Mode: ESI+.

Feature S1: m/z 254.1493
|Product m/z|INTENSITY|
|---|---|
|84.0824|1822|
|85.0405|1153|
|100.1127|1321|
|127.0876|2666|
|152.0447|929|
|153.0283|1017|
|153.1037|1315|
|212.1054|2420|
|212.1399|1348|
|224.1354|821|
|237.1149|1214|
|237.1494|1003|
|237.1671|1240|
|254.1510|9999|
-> Losses from the precursor: C2H2O to 212.1399. By mass alone: 127.0876 C6H11N2O+, 100.1127 C6H14N+, 85.0405 C3H5N2O+. No formula scored well. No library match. Eluted at 0.1 min.

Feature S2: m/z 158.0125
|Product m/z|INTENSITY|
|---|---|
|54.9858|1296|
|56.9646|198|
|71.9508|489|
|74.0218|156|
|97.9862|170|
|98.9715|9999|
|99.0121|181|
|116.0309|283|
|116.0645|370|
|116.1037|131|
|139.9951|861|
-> Likely inorganic or metal-containing ion. Eluted at 0.2 min.

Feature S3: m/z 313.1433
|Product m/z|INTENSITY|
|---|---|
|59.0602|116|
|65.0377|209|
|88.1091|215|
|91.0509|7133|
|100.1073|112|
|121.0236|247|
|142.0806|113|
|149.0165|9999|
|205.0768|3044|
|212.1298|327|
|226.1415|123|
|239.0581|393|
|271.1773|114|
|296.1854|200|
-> Ion formula probably C19H21O4+. Much of the strong signal is not assigned to this ion. Eluted at 0.2 min.

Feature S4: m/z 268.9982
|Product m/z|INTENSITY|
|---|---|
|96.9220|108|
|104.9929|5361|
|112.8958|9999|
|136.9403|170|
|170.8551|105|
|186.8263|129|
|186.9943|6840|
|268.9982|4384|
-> Probably not a sample metabolite as such: salt cluster ion, C6H9O6Na4+. Eluted at 0.4 min.

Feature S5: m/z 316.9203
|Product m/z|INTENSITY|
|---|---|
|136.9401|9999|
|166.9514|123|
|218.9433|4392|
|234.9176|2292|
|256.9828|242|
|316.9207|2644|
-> Probably not a sample metabolite as such: salt cluster ion, C4H9O8PNaK2+. Eluted at 0.4 min.

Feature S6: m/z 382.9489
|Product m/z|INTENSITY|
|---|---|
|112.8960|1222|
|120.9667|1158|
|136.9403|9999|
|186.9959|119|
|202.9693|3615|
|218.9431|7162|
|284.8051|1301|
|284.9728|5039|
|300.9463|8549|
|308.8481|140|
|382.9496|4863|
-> Likely inorganic or metal-containing ion. Eluted at 0.4 min.

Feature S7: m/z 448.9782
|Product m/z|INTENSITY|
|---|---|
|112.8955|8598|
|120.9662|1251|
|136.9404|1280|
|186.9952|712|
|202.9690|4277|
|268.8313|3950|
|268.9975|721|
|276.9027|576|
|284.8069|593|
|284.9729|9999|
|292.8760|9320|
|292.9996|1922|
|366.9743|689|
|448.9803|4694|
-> Likely inorganic or metal-containing ion. Eluted at 0.4 min.

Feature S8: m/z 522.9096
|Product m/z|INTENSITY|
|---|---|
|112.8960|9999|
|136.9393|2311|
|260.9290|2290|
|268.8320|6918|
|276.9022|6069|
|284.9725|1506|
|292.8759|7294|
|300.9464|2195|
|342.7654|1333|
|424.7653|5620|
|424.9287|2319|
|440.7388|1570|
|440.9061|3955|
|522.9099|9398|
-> Likely inorganic or metal-containing ion. Eluted at 0.4 min.

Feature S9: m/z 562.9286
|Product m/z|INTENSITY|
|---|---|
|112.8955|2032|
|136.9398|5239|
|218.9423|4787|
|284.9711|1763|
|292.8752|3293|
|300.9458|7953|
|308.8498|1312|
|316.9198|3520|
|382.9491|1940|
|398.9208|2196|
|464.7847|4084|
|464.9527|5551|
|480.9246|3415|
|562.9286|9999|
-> Likely inorganic or metal-containing ion. Eluted at 0.4 min.

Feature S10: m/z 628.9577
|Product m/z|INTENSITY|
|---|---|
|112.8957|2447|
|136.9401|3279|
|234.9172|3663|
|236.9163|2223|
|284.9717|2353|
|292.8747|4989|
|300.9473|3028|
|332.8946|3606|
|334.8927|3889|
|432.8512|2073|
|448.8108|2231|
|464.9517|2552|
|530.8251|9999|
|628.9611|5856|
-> Likely inorganic or metal-containing ion. Eluted at 0.4 min.

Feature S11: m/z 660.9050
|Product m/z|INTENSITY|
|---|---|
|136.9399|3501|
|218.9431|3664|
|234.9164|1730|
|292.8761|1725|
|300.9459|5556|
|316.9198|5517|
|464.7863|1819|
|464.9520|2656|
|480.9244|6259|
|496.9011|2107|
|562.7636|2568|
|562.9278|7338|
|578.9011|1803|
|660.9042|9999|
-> Likely inorganic or metal-containing ion. Eluted at 0.4 min.

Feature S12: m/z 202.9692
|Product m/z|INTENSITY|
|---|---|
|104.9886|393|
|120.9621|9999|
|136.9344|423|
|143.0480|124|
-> Probably not a sample metabolite as such: salt cluster ion, C2H6O6PNa2+. Eluted at 0.4 min.

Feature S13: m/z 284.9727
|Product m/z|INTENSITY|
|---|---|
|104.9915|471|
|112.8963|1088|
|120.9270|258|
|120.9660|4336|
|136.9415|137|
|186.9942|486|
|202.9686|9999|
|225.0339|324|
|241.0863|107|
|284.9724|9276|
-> Likely inorganic or metal-containing ion. Eluted at 0.4 min.

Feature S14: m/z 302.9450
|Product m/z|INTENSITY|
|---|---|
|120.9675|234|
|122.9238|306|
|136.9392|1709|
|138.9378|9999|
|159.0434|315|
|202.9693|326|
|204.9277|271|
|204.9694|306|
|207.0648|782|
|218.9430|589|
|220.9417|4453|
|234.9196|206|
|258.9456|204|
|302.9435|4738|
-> Likely inorganic or metal-containing ion. Eluted at 0.4 min.

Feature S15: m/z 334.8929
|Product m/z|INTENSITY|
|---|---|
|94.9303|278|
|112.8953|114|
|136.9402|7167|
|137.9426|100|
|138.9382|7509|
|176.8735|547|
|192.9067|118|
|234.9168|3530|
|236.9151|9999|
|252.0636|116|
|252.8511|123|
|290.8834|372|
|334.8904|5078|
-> Likely inorganic or metal-containing ion. Eluted at 0.4 min.

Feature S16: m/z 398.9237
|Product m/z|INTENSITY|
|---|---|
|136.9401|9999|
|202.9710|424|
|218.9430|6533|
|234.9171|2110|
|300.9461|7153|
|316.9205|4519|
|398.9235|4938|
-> Likely inorganic or metal-containing ion. Eluted at 0.4 min.

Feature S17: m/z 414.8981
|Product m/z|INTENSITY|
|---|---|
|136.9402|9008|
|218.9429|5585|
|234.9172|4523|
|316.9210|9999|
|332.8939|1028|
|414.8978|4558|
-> Likely inorganic or metal-containing ion. Eluted at 0.4 min.

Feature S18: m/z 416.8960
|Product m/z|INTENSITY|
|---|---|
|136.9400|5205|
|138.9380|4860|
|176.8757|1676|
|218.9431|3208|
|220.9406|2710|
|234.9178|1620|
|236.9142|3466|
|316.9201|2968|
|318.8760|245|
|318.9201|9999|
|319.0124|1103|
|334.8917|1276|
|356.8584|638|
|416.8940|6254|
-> Likely inorganic or metal-containing ion. Eluted at 0.4 min.

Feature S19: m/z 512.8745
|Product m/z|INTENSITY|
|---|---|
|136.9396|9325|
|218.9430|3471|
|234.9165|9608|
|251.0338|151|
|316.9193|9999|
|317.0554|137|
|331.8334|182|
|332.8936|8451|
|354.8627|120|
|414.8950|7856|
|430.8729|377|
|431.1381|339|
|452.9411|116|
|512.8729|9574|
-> Likely inorganic or metal-containing ion. Eluted at 0.4 min.

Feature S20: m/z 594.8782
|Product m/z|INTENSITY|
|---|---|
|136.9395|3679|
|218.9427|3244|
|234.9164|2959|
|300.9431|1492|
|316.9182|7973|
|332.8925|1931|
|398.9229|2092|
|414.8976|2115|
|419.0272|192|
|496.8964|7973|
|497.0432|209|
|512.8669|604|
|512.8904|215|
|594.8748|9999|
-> Likely inorganic or metal-containing ion. Eluted at 0.4 min.

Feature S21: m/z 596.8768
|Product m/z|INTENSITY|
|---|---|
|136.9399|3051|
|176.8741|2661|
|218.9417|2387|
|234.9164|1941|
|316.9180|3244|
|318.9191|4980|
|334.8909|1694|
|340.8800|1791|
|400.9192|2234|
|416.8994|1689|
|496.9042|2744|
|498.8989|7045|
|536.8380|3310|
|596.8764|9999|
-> Likely inorganic or metal-containing ion. Eluted at 0.4 min.

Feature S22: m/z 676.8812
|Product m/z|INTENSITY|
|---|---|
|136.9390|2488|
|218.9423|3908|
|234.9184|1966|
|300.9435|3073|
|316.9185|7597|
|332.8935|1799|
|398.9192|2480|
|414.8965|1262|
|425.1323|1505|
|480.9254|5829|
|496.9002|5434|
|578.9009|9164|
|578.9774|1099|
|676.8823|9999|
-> Likely inorganic or metal-containing ion. Eluted at 0.4 min.

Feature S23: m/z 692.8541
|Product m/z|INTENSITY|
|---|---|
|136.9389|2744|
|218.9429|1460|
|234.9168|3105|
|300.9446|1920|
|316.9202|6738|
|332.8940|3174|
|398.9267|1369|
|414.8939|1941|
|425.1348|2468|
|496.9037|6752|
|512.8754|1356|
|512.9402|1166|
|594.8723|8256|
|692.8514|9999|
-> Likely inorganic or metal-containing ion. Eluted at 0.4 min.

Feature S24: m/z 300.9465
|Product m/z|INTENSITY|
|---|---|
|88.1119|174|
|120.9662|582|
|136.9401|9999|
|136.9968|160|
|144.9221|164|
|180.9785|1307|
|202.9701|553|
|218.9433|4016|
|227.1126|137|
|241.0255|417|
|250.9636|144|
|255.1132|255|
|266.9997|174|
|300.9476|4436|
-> Likely inorganic or metal-containing ion. Eluted at 0.5 min.

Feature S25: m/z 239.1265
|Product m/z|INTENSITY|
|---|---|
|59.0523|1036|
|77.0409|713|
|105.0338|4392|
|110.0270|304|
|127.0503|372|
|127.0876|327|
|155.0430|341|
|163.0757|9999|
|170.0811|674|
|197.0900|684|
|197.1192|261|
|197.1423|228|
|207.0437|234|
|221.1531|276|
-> Ranked ion formulas (unconfirmed): C13H19O4+, score 0.08. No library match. Eluted at 0.5 min.

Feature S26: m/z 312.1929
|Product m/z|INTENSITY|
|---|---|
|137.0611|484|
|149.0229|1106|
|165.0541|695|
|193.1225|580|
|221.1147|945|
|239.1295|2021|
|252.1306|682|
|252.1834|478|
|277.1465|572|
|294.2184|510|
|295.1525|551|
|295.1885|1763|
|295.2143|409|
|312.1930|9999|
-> No formula scored well. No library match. Eluted at 0.5 min.

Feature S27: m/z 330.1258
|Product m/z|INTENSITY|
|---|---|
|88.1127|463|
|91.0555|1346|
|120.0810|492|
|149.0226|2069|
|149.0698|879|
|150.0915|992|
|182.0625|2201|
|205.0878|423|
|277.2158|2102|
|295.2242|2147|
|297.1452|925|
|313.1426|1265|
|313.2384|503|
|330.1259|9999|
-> Ion formula probably C17H20N3O2S+. A better scan would help confirm this. Eluted at 0.5 min.

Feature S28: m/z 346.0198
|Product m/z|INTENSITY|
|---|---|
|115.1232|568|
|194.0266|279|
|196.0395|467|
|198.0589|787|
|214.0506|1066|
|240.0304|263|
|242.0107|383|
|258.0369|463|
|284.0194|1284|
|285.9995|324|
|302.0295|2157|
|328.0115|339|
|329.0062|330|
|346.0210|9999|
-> Likely metal adduct ion. Eluted at 0.5 min.

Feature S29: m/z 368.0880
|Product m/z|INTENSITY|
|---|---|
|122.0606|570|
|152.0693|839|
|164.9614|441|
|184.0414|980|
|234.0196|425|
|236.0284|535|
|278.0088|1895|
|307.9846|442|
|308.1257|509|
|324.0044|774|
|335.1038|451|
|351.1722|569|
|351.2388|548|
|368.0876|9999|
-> Ion formula probably C16H16F2N3O3S+. A better scan would help confirm this. Eluted at 0.5 min.

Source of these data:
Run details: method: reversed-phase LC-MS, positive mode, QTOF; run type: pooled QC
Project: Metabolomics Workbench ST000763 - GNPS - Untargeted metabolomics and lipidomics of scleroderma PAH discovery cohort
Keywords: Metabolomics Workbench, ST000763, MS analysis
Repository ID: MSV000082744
